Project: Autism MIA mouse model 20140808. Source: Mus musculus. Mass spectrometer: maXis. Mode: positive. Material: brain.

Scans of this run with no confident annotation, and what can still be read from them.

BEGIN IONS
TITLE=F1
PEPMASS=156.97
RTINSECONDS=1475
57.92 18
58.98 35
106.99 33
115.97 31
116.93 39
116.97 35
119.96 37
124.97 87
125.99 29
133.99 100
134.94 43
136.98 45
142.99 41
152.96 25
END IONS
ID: Reads as inorganic or metal-containing ion. Estimated probability 0.65.

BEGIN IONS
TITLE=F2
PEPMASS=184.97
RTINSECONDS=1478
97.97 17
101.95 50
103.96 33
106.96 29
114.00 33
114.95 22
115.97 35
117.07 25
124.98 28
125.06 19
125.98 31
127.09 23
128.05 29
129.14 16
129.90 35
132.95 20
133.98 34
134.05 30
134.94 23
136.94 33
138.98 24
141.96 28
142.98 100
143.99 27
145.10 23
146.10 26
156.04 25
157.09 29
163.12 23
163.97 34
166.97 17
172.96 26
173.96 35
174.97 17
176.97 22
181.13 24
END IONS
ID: Reads as inorganic or metal-containing ion. Estimated probability 0.65.

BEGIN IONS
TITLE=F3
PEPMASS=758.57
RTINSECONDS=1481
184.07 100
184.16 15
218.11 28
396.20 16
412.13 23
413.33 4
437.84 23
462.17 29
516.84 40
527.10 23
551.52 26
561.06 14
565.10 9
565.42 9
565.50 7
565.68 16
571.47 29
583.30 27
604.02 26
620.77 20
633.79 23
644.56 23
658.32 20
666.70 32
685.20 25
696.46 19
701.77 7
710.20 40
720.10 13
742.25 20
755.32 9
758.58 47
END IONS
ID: Ion formula probably C42H81NO8P+.

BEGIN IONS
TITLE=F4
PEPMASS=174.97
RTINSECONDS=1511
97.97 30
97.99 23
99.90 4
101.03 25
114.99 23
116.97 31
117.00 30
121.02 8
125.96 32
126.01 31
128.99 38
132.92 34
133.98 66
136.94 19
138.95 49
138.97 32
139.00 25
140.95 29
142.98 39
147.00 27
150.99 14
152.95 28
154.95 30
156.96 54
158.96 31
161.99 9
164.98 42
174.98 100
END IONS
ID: Reads as inorganic or metal-containing ion. Estimated probability 0.65.

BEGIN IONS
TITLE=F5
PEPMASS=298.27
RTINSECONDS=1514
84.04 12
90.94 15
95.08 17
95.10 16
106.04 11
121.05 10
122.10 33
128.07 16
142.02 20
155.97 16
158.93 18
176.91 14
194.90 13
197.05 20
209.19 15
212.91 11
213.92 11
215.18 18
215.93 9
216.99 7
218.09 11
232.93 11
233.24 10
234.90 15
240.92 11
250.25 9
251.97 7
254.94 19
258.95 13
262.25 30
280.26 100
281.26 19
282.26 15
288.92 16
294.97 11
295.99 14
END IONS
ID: Ion formula probably C18H36NO2+.

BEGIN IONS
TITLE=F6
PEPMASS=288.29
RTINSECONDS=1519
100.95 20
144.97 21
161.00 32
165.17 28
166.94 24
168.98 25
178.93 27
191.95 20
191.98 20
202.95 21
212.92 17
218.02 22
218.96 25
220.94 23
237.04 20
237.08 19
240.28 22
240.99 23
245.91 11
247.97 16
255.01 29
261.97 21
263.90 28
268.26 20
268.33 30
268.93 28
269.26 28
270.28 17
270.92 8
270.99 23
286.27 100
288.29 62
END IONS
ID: Ion formula probably C17H38NO2+. A better scan would help confirm this.

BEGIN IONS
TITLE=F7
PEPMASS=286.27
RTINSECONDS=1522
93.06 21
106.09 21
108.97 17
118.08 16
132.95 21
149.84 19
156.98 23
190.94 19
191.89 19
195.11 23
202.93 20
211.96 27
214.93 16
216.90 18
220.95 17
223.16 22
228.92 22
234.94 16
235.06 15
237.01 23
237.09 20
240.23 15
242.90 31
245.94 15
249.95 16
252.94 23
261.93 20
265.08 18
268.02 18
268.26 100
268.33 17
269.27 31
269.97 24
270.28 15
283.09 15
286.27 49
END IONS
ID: Ion formula probably C17H36NO2+. A better scan would help confirm this.

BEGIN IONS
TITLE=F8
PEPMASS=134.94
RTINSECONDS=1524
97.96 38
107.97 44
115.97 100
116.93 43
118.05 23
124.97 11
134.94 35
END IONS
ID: Reads as inorganic or metal-containing ion. Estimated probability 0.65.

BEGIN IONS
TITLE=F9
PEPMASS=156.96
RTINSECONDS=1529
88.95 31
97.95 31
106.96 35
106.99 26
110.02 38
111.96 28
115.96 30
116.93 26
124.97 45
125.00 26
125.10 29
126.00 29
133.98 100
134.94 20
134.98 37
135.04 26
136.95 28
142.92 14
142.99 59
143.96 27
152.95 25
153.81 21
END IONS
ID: Reads as inorganic or metal-containing ion. Estimated probability 0.65.

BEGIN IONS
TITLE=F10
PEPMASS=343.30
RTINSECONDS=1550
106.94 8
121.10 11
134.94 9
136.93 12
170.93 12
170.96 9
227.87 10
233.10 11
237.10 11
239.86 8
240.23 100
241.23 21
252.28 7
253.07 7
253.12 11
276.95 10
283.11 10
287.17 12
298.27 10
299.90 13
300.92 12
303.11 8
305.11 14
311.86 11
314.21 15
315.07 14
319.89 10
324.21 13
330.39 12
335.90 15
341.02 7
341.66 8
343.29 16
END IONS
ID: Ion formula probably C19H39N2O3+.

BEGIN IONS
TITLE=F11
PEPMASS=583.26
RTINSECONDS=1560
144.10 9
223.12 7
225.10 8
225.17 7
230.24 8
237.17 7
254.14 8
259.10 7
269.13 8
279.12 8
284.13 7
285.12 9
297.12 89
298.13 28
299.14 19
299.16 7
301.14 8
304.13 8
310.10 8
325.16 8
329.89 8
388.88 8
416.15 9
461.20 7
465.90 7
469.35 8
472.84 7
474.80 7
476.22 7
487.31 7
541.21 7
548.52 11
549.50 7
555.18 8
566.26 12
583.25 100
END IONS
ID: Ion formula probably C33H35N4O6+. Estimated probability 0.66.

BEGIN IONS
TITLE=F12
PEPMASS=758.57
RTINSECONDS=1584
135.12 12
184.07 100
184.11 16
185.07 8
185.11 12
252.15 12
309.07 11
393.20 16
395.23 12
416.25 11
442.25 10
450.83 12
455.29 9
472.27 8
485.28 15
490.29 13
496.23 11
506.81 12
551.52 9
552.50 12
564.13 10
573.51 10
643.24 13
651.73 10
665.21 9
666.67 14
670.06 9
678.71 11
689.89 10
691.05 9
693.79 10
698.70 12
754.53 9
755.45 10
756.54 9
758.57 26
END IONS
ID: C42H81NO8P+; most likely C42H80NO8P as [M+H]+. No structure assigned. Class: Glycerophospholipids. Estimated probability 0.90.

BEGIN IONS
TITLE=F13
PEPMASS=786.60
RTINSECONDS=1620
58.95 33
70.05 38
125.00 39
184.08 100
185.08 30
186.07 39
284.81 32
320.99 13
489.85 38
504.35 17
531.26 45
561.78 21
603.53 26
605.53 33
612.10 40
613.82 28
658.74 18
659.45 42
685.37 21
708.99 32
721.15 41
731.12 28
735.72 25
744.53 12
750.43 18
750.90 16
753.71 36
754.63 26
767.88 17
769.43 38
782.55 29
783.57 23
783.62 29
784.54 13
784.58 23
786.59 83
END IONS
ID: Ion formula probably C44H85NO8P+.

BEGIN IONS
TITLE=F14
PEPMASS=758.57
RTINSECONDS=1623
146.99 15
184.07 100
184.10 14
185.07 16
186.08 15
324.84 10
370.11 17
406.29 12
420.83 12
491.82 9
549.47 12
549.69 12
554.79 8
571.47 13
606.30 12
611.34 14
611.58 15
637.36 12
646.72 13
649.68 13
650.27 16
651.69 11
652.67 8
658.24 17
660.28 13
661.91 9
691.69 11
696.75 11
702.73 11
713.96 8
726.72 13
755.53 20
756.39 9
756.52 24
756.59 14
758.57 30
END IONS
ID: Ion formula probably C42H81NO8P+.

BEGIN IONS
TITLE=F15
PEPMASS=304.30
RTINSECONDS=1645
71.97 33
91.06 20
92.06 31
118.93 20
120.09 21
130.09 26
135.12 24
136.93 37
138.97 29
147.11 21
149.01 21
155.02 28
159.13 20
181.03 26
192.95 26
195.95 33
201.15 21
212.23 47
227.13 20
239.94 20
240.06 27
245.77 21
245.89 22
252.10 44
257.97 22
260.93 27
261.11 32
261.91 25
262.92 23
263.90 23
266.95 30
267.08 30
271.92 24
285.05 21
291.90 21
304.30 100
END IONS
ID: Ion formula probably C21H38N+.
